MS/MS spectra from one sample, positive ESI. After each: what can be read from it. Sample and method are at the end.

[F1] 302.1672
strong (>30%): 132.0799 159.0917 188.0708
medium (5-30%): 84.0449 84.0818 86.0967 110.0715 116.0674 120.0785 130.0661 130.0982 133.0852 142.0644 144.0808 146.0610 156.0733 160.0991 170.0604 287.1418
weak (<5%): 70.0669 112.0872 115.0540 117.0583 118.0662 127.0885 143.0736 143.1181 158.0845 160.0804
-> By mass alone: 159.0917 C10H11N2+, 144.0808 C10H10N+, 142.0644 C10H8N+, 132.0799 C9H10N+, 86.0967 C5H12N+, 84.0449 C4H6NO+. Retention time: 157 s.

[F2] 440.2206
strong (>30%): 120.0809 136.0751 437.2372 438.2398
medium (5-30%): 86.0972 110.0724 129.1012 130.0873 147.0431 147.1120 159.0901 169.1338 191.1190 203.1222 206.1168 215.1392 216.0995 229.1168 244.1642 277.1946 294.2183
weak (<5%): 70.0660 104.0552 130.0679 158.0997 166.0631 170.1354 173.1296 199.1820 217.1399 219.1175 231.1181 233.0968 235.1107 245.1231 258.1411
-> By mass alone: 169.1338 C9H17N2O+, 147.1120 C6H15N2O2+. Retention time: 180 s.

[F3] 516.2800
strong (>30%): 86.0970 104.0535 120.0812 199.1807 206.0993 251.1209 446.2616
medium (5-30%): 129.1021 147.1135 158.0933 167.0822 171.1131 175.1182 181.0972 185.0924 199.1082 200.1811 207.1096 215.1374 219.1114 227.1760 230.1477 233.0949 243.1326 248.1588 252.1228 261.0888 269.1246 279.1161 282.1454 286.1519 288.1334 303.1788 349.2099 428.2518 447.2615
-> By mass alone: 129.1021 C6H13N2O+, 86.0970 C5H12N+. Retention time: 199 s.

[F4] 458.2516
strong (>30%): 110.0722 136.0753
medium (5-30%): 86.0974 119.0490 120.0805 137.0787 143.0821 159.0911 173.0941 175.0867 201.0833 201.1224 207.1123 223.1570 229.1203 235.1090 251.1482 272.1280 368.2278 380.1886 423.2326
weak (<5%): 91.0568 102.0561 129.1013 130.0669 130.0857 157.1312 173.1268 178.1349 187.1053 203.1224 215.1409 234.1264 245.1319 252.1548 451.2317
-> By mass alone: 159.0911 C10H11N2+. Retention time: 209 s.

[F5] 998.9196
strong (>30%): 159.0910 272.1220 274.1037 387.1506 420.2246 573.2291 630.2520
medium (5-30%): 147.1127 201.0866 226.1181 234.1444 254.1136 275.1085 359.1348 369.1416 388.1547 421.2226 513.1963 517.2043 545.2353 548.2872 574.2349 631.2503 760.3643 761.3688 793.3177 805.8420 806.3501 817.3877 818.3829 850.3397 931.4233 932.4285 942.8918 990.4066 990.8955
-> By mass alone: 159.0910 C10H11N2+, 147.1127 C6H15N2O2+. Retention time: 210 s.

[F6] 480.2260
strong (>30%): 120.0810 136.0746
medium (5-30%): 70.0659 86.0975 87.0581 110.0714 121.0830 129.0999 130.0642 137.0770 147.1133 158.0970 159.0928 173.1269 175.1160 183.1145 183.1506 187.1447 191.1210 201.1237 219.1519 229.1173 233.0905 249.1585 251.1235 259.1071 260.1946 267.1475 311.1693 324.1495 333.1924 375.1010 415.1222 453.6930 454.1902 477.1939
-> By mass alone: 130.0642 C9H8N+. Retention time: 211 s.

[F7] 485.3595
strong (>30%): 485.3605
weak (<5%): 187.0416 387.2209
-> The ion is C29H50NaO4+. This ion alone may not settle the call. Retention time: 498 s.

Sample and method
Sample origin: Mus musculus
Mass spectrometer: impact
Method: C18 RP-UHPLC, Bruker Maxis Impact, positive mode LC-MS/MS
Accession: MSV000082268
